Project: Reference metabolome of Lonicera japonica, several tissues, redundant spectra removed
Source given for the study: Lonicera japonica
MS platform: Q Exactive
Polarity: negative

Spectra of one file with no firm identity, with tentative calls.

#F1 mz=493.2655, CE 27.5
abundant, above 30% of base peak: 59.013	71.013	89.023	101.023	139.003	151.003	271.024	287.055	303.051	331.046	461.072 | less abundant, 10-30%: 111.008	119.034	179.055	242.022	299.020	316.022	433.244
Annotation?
Best ion formula, uncertain: C23H41O11-. The call may need more than this one scan.

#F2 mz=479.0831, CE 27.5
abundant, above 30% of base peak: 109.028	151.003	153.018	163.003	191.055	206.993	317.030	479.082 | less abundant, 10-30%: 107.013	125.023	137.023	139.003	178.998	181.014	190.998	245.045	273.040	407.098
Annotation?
Unknown.

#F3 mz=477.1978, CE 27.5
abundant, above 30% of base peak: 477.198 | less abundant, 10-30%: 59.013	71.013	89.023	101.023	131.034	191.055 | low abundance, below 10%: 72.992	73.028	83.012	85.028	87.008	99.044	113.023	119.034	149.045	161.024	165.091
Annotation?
Best ion formula, uncertain: C21H33O12-. The call may need more than this one scan.
